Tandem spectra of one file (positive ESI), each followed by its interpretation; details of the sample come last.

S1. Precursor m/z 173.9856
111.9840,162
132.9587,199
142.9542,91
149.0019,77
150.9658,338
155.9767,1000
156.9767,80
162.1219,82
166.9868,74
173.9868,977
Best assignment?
Reads as inorganic or metal-containing ion. RT = 0.3 min

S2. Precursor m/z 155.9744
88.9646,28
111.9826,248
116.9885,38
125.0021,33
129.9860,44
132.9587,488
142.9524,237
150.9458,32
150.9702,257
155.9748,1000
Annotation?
Reads as inorganic or metal-containing ion. RT = 0.3 min

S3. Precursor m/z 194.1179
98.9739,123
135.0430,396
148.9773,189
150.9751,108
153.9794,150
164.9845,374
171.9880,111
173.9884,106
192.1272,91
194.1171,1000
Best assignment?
C11H16NO2+; most likely C11H15NO2 as [M+H]+. No structure assigned. RT = 0.3 min

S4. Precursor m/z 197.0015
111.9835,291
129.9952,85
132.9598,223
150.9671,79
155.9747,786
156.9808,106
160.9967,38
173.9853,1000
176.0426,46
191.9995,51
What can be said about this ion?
Reads as inorganic or metal-containing ion. RT = 0.3 min

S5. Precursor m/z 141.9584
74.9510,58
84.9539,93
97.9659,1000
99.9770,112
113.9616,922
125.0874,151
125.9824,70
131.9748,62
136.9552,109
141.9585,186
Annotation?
Reads as inorganic or metal-containing ion. RT = 0.4 min

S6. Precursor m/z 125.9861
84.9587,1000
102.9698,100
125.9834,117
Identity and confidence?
Likely calcium adduct ion: CaC3H4NO2+. This scan alone may not settle the call. RT = 0.4 min

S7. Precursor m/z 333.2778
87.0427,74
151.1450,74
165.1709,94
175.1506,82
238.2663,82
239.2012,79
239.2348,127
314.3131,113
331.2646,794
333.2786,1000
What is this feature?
Best ion formula, uncertain: C22H37O2+. This scan alone may not settle the call. RT = 0.6 min

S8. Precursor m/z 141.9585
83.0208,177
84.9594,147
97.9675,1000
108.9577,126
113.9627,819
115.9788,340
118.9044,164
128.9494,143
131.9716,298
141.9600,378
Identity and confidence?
Reads as inorganic or metal-containing ion. RT = 1.0 min

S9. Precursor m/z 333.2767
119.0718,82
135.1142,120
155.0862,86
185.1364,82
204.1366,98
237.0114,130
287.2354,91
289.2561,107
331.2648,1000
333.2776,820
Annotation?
Best ion formula, uncertain: C22H37O2+. This scan alone may not settle the call. RT = 1.1 min

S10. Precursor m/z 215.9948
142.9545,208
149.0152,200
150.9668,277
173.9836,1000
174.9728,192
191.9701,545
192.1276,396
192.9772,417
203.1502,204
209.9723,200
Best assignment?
Reads as inorganic or metal-containing ion. This scan alone may not settle the call. RT = 1.2 min

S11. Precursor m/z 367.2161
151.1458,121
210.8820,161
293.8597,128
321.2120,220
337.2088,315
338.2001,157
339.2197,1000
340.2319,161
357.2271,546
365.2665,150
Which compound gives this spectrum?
Mass differences fit CO to 339.2197, CH2O2 to 321.2120. Formula: undetermined. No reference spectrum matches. RT = 1.3 min

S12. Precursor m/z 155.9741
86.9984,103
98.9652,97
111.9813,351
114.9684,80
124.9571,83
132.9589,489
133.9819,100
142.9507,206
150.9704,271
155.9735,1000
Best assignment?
Reads as inorganic or metal-containing ion. RT = 1.4 min

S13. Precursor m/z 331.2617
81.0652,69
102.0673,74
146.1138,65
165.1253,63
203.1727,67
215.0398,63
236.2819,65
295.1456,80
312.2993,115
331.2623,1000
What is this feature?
Best ion formula, uncertain: C20H36NaO2+. This ion alone may not settle the call. RT = 1.4 min

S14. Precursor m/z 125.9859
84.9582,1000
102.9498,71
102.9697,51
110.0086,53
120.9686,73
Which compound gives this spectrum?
Best ion formula, uncertain: C3H6Cl2N+. This scan alone may not settle the call. Much of the strong signal is not assigned to this ion. RT = 1.5 min

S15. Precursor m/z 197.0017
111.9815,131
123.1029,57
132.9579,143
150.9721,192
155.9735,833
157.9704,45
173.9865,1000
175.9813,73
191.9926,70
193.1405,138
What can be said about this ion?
Reads as inorganic or metal-containing ion. RT = 1.5 min

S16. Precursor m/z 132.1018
80.9905,77
84.9571,139
85.9424,135
86.0956,711 = C5H12N+
119.0136,130
122.0196,125
132.1005,1000 = C6H14NO2+ precursor
Which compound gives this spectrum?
C6H14NO2+; most likely C6H13NO2 as [M+H]+. No structure assigned. Likely class: Carboxylic acids and derivatives. This scan alone may not settle the call. RT = 1.5 min.
Ranked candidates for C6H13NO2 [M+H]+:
- Isoleucine, CCC(C)C(N)C(=O)O, p=0.27
- Leucine, CC(C)CC(N)C(=O)O, p=0.04
- other, p=0.69

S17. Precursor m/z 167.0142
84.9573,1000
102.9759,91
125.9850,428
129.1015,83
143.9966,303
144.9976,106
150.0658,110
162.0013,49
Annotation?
Likely manganese adduct ion: MnC6H10NO+. RT = 1.7 min

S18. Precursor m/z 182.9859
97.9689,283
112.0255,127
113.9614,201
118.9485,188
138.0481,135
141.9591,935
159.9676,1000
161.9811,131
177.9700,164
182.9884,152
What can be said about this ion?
Reads as inorganic or metal-containing ion. This scan alone may not settle the call. RT = 2.0 min

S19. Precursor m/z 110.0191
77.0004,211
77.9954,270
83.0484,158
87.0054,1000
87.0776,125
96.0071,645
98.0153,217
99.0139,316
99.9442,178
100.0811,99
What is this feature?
Likely magnesium adduct ion: MgC2H7O2Na+. RT = 2.1 min

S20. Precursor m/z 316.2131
115.0376,29 = C5H7O3+
123.1146,24
159.0667,41 = C7H11O4+
176.0896,61
196.9190,16
216.1223,307 = C10H18NO4+
217.1230,63
260.1550,15
290.2848,15
316.2130,1000 = C16H30NO5+ precursor
Best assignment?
Best ion formula, uncertain: C16H30NO5+. RT = 2.1 min.
Ranked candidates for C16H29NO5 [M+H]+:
- COC(=O)CCC(=O)OCCN1C(C)(C)CC(O)CC1(C)C, p=0.20
- C=C(CC(=O)OC)OOCCN1C(C)(C)CC(O)CC1(C)C, p=0.11
- other, p=0.69

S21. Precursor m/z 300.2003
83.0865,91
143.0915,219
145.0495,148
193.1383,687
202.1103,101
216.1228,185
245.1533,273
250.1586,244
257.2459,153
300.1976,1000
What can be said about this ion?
Low-mass fragments fit 83.0865 C6H11+. Formula: undetermined. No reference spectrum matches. RT = 2.4 min

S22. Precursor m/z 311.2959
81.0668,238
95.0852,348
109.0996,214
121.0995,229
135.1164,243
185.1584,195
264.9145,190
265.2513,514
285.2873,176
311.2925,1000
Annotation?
Best ion formula, uncertain: C20H39O2+. RT = 2.5 min

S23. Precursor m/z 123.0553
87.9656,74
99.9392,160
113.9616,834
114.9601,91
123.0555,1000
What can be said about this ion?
Best ion formula, uncertain: C6H7N2O+. This scan alone may not settle the call. RT = 2.6 min

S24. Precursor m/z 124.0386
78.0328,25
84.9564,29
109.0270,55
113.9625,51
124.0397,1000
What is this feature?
C6H6NO2+; most likely C6H5NO2 as [M+H]+. No structure assigned. RT = 2.6 min

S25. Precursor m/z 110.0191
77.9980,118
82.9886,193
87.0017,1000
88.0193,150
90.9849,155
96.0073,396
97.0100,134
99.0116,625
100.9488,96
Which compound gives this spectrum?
Likely magnesium adduct ion: MgC2H7O2Na+. RT = 2.9 min

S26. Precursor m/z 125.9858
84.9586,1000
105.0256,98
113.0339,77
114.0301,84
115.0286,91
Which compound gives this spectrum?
Reads as inorganic or metal-containing ion. This scan alone may not settle the call. RT = 2.9 min

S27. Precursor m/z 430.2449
78.9471,19
102.0865,24
115.0363,33
123.1150,81 = C9H15+
159.0658,75 = C7H11O4+
176.0930,28 = C7H14NO4+
216.1248,312 = C10H18NO4+
217.1254,64
242.1406,18 = C12H20NO4+
430.2453,1000 = C21H36NO8+ precursor
Best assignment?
Tentatively COC(=O)CCC(=O)OCCN1C(C)(C)CC(OC(=O)CCC(=O)OC)CC1(C)C (C21H35NO8, [M+H]+). This scan alone may not settle the call. RT = 3.1 min.
Ranked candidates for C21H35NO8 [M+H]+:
- COC(=O)CCC(=O)OCCN1C(C)(C)CC(OC(=O)CCC(=O)OC)CC1(C)C, p=0.60
- other, p=0.40

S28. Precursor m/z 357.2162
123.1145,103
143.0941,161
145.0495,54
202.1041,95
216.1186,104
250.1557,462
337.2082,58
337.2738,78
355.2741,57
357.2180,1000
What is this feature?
Mass differences fit HF to 337.2082. Formula: undetermined. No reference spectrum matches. RT = 3.2 min

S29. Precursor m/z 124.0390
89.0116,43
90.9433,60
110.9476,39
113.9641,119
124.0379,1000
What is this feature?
Best ion formula, uncertain: C6H6NO2+. This scan alone may not settle the call. RT = 3.2 min

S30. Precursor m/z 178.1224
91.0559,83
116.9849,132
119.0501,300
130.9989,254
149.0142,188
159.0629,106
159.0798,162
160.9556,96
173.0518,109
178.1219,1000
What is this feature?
Best ion formula, uncertain: C11H16NO+. This scan alone may not settle the call. RT = 3.4 min

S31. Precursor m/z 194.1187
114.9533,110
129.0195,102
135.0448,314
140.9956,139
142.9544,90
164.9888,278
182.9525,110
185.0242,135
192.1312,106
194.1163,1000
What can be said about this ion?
Best ion formula, uncertain: C11H16NO2+. This scan alone may not settle the call. RT = 3.8 min

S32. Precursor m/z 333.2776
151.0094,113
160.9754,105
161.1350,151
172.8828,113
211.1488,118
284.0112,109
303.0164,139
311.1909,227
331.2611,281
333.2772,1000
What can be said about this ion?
Best ion formula, uncertain: C20H38NaO2+. This ion alone may not settle the call. RT = 4.1 min

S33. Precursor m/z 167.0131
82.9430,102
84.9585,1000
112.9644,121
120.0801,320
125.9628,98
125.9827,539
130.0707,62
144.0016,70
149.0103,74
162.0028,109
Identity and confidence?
Likely calcium adduct ion: CaC5H7N2O2+. RT = 4.5 min

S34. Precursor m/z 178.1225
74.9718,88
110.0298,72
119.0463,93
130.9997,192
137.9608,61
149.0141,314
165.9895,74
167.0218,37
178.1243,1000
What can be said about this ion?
Composition C11H16NO+; not identified further. This scan alone may not settle the call. RT = 4.5 min

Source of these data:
Instrument: maXis
Study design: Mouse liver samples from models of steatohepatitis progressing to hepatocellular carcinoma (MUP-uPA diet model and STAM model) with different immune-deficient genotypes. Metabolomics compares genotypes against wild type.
Run type: blank
Project: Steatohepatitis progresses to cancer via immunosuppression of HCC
